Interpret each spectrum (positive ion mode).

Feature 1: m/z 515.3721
* 425.3053;13 C28H41O3+
* 353.2477;22 C24H33O2+
* 335.2373;21
* 241.1227;14 C16H17O2+
* 230.0836;13
* 229.0802;21
* 136.0842;38
* 135.0809;100 C9H11O+
* 105.0706;31 C8H9+
* 100.1128;14
Best ion formula, uncertain: C32H51O5+. This ion alone may not settle the call. Observed at 14.9 min.

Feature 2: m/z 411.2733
* 277.2162;100 C18H29O2+
* 161.1324;29 C12H17+
* 151.1120;64 C10H15O+
* 117.0550;41 C5H9O3+
* 107.0861;37 C8H11+
* 105.0707;39 C8H9+
* 100.1129;81
* 95.0862;28 C7H11+
* 93.0706;29 C7H9+
* 81.0708;33 C6H9+
Best ion formula, uncertain: C23H39O6+. Observed at 14.9 min.

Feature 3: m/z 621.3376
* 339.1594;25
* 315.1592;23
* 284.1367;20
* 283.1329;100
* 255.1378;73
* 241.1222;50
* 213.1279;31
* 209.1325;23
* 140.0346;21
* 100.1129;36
Low-mass fragments fit 140.0346 C6H6NO3+, 100.1129 C6H14N+. Ranked ion formulas (unconfirmed): C32H49N2O10+ (85% of fragment height). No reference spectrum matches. Observed at 14.9 min.

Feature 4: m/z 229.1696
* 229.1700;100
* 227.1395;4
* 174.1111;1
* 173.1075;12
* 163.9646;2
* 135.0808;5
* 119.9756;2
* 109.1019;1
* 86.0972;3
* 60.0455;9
Best ion formula, uncertain: C15H21N2+. Observed at 14.9 min.

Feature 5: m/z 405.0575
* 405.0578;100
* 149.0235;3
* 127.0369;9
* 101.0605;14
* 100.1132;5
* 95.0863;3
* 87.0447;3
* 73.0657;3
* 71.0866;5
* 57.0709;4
Low-mass fragments fit 101.0605 C5H9O2+, 100.1132 C6H14N+, 95.0863 C7H11+, 87.0447 C4H7O2+, 73.0657 C4H9O+, 57.0709 C4H9+. No formula scored well. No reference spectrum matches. Observed at 15.0 min.

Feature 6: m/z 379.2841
* 377.2633;100
* 318.1499;28
* 109.1017;52 C8H13+
* 100.1129;46
* 95.0863;79 C7H11+
* 89.0606;26
* 83.0865;29 C6H11+
* 81.0709;69 C6H9+
* 69.0709;35 C5H9+
* 67.0553;40 C5H7+
The ion is C23H39O4+. Observed at 15.0 min.

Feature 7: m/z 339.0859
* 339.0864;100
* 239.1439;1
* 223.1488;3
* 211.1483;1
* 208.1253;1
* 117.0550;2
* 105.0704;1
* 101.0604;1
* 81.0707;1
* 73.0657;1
Low-mass fragments fit 117.0550 C5H9O3+, 105.0704 C8H9+, 101.0604 C5H9O2+, 81.0707 C6H9+, 73.0657 C4H9O+. No formula scored well. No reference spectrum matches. Observed at 15.0 min.

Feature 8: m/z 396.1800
* 378.2656;35
* 377.2626;100
* 117.0553;12 C5H9O3+
* 109.1018;18 C8H13+
* 100.1127;34 C6H14N+
* 95.0863;27 C7H11+
* 83.0865;15 C6H11+
* 81.0708;25 C6H9+
* 69.0708;19 C5H9+
* 67.0552;18 C5H7+
Best ion formula, uncertain: C23H26NO5+. Observed at 15.0 min.

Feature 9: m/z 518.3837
* 412.2847;26
* 355.2632;48 C24H35O2+
* 338.2558;23
* 337.2525;100
* 319.2421;24
* 146.1178;89 C7H16NO2+
* 133.0864;17
* 100.1129;17 C6H14N+
* 89.0605;29
* 76.0403;35 C2H6NO2+
Likely formula C31H51NO5 ([M+H]+, ion C31H52NO5+). Class: Steroids and steroid derivatives. Observed at 15.0 min.

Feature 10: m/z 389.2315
* 273.1487;8 C17H21O3+
* 267.1379;15
* 243.1381;12 C16H19O2+
* 213.1277;18 C15H17O+
* 149.0235;82 C8H5O3+
* 133.0865;8
* 101.0604;100 C5H9O2+
* 89.0605;13
* 73.0658;30 C4H9O+
* 71.0865;13 C5H11+
Likely formula C23H32O5 ([M+H]+, ion C23H33O5+). Observed at 15.1 min.

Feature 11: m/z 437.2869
* 437.2870;100 C23H42NaO6+ (precursor)
* 157.0470;15 C5H10NaO4+
* 115.0759;13 C6H11O2+
* 105.0706;12 C8H9+
* 101.0606;10 C5H9O2+
* 100.1128;8
* 89.0605;28
* 85.1019;11 C6H13+
* 71.0866;20 C5H11+
* 57.0709;12 C4H9+
Likely formula C23H42O6 ([M+Na]+, ion C23H42NaO6+). Observed at 15.1 min.

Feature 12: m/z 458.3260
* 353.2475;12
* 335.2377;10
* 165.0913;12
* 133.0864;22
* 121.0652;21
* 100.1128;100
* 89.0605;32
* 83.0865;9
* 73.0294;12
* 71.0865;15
Low-mass fragments fit 133.0864 C6H13O3+, 121.0652 C8H9O+, 100.1128 C6H14N+, 89.0605 C4H9O2+, 83.0865 C6H11+, 73.0294 C3H5O2+, 71.0865 C5H11+. No formula scored well. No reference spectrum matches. Observed at 15.1 min.

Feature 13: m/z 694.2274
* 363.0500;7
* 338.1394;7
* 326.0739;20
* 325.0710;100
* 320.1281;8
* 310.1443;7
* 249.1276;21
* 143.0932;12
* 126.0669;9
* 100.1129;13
Low-mass fragments fit 143.0932 C5H11N4O+, 126.0669 C5H8N3O+, 100.1129 C6H14N+. No formula scored well. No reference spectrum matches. Observed at 15.1 min.

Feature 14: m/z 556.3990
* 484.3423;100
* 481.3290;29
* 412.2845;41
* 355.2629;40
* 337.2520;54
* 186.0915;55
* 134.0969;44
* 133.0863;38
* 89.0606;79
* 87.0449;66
Low-mass fragments fit 134.0969 C9H12N+, 133.0863 C6H13O3+, 89.0606 C4H9O2+, 87.0449 C4H7O2+. No formula scored well. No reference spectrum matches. Observed at 15.2 min.

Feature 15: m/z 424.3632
* 239.1489;43 C10H23O6+
* 195.1229;7 C8H19O5+
* 177.1125;14
* 151.0968;8 C6H15O4+
* 134.0896;5
* 133.0864;73
* 89.0606;100
* 85.1020;7 C6H13+
* 71.0866;10 C5H11+
* 57.0710;8 C4H9+
Likely Laureth-5, CCCCCCCCCCCCOCCOCCOCCOCCOCCO or a close isomer (C22H46O6, [M+NH4]+). Class: Organooxygen compounds. Observed at 15.3 min.
Ranked candidates for C22H46O6 [M+NH4]+: Laureth-5, CCCCCCCCCCCCOCCOCCOCCOCCOCCO, p=0.78; something else, p=0.22

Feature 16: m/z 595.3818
* 595.3816;100 C29H51N6O7+ (precursor)
* 486.3472;14
* 485.3450;31 C23H45N6O5+
* 353.2475;11
* 311.3133;14
* 310.3099;32
* 117.0549;13 C5H9O3+
* 105.0705;37 C8H9+
* 100.1129;10 C6H14N+
* 89.0605;20
Best ion formula, uncertain: C29H51N6O7+. This spectrum alone may not be enough to confirm it. Observed at 15.3 min.

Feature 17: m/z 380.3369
* 195.1233;83 C8H19O5+
* 177.1125;12
* 151.0964;10 C6H15O4+
* 133.0864;55
* 107.0708;12 C4H11O3+
* 89.0606;100
* 87.0449;24 C4H7O2+
* 71.0866;12 C5H11+
* 69.0709;11 C5H9+
* 57.0710;11 C4H9+
[M+NH4]+ of C20H42O5; a weak lead is 3,6,9,12-Tetraoxatetracosan-1-ol, CCCCCCCCCCCCOCCOCCOCCOCCO or something close to it. Class: Organooxygen compounds. Observed at 15.3 min.
Ranked candidates for C20H42O5 [M+NH4]+: 3,6,9,12-Tetraoxatetracosan-1-ol, CCCCCCCCCCCCOCCOCCOCCOCCO, p=0.67; 2-[2-[2-(2-dodecan-2-yloxyethoxy)ethoxy]ethoxy]ethanol, CCCCCCCCCCC(C)OCCOCCOCCOCCO, p=0.09; 2-[2-[2-(2-dodecan-3-yloxyethoxy)ethoxy]ethoxy]ethanol, CCCCCCCCCC(CC)OCCOCCOCCOCCO, p=0.06; something else, p=0.18

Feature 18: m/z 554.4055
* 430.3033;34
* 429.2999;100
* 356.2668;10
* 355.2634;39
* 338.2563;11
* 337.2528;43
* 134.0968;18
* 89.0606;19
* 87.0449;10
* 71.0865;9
Likely formula C31H52O7 ([M+NH4]+, ion C31H56NO7+). Much of the strong signal is not assigned to this ion. Observed at 15.4 min.

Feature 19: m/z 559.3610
* 559.3607;100 C31H52NaO7+ (precursor)
* 227.0837;5
* 186.2220;11
* 186.0921;4
* 105.0705;7 C8H9+
* 103.0396;6 C4H7O3+
* 89.0605;8
* 87.0449;4 C4H7O2+
* 73.0294;9 C3H5O2+
* 71.0866;5 C5H11+
Likely formula C31H52O7 ([M+Na]+, ion C31H52NaO7+). This ion alone may not settle the call. Observed at 15.4 min.

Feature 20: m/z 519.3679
* 430.3012;39
* 429.3000;89 C27H41O4+
* 356.2676;20
* 355.2631;63 C24H35O2+
* 338.2562;30
* 337.2527;100
* 319.2427;23
* 133.0864;31
* 129.0552;26 C6H9O3+
* 89.0605;61
Best ion formula, uncertain: C31H51O6+. Observed at 15.4 min.

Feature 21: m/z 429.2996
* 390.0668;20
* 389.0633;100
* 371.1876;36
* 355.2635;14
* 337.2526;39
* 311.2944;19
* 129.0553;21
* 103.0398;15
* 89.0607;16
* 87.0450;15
Best ion formula, uncertain: C27H41O4+. Observed at 15.4 min.

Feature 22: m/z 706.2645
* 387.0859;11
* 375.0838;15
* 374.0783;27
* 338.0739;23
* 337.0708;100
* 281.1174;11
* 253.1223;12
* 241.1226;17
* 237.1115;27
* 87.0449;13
Low-mass fragments fit 87.0449 C4H7O2+. No formula scored well. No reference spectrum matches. Observed at 15.4 min.

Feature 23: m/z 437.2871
* 437.2869;86 C23H42NaO6+ (precursor)
* 227.2007;14 C14H27O2+
* 157.0473;98 C5H10NaO4+
* 105.0706;100 C8H9+
* 101.0606;14 C5H9O2+
* 89.0606;41
* 87.0449;35 C4H7O2+
* 85.1020;21 C6H13+
* 71.0865;28 C5H11+
* 57.0710;28 C4H9+
Likely formula C23H42O6 ([M+Na]+, ion C23H42NaO6+). Observed at 15.5 min.

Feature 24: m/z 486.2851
* 366.1696;34
* 348.1596;35 C19H24O6+•
* 338.1748;41 C21H24NO3+
* 320.1650;53
* 241.1226;79 C16H17O2+
* 213.1277;98 C15H17O+
* 133.0865;46
* 121.0655;39 C8H9O+
* 89.0606;100
* 71.0866;47 C5H11+
Best ion formula, uncertain: C28H40NO6+. Observed at 15.5 min.

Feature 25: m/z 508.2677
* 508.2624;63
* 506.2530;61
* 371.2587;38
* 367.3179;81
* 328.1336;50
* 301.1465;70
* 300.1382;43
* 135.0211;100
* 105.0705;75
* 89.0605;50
Low-mass fragments fit 105.0705 C8H9+, 89.0605 C4H9O2+. No formula scored well. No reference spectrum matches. Observed at 15.5 min.

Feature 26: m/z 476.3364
* 386.3051;29 C25H40NO2+
* 376.2598;47
* 273.0394;36
* 203.1435;48 C14H19O+
* 133.0864;55
* 115.0761;17 C6H11O2+
* 105.0706;17 C8H9+
* 100.1128;69
* 89.0606;100
* 87.0449;14 C4H7O2+
Best ion formula, uncertain: C28H46NO5+. This spectrum alone may not be enough to confirm it. Observed at 15.6 min.

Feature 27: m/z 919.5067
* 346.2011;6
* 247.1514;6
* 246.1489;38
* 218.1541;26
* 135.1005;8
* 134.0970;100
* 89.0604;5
Low-mass fragments fit 134.0970 C9H12N+, 89.0604 C4H9O2+. No formula scored well. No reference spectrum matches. Observed at 15.6 min.

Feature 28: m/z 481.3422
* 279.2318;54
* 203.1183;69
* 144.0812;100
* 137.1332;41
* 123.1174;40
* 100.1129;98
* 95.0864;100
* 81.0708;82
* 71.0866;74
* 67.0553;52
Low-mass fragments fit 144.0812 C10H10N+, 137.1332 C10H17+, 123.1174 C9H15+, 100.1129 C6H14N+, 95.0864 C7H11+, 81.0708 C6H9+. No formula scored well. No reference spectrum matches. Observed at 15.6 min.

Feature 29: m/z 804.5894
* 389.0634;90
* 227.0833;100
* 184.0737;66
* 164.0085;49 C2H8NNaO4P+
* 135.0809;94 C9H11O+
* 134.0970;35 C9H12N+
* 120.9666;48
* 85.1019;34 C6H13+
* 71.0866;41 C5H11+
* 57.0710;27 C4H9+
Best ion formula, uncertain: C45H84NNaO7P+. This ion alone may not settle the call. Observed at 15.6 min.

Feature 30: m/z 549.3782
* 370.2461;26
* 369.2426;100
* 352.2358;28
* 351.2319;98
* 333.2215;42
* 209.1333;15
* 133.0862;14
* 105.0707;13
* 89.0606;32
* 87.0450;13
Low-mass fragments fit 105.0707 C8H9+, 89.0606 C4H9O2+, 87.0450 C4H7O2+. No formula scored well. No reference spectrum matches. Observed at 15.6 min.

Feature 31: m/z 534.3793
* 431.2985;23
* 430.2951;77 C26H40NO4+
* 413.2875;23
* 412.2846;77 C23H40O6+•
* 356.2663;20
* 355.2632;78 C24H35O2+
* 338.2562;31
* 337.2527;100
* 319.2426;23
* 76.0403;27 C2H6NO2+
Best ion formula, uncertain: C31H52NO6+. Class: Steroids and steroid derivatives. Observed at 15.7 min.

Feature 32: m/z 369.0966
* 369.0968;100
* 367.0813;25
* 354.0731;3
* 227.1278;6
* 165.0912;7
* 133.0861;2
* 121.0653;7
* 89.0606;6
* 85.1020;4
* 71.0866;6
Best ion formula, uncertain: C20H17O7+. Observed at 15.7 min.

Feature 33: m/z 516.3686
* 430.2951;66 C26H40NO4+
* 412.2846;62 C26H38NO3+
* 355.2631;67 C24H35O2+
* 338.2563;29
* 337.2529;100 C24H33O+
* 335.2374;21
* 319.2426;26
* 89.0606;24
* 76.0403;30 C2H6NO2+
* 73.0294;36 C3H5O2+
Best ion formula, uncertain: C31H50NO5+. Class: Steroids and steroid derivatives. Observed at 15.7 min.

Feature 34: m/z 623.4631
* 499.3613;15
* 498.3575;44 C28H50O7+•
* 481.3496;15
* 480.3480;39 C28H48O6+•
* 353.2473;12
* 336.2409;26
* 335.2373;100 C24H31O+
* 317.2273;22 C24H29+
* 146.1179;47 C7H16NO2+
* 59.0503;21 C3H7O+
Best ion formula, uncertain: C35H63N2O7+. This ion alone may not settle the call. Observed at 15.7 min.

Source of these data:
Organism or sample type: Fusarium fujikuroi
MS platform: Q Exactive
Run details: medium: low-nitrogen ICI medium (6 mM NH4NO3); treatment: conditioned medium of R. solanacearum ΔrmyA mutant (no ralsolamycin); material: culture extract
Study: Fusarium
Repository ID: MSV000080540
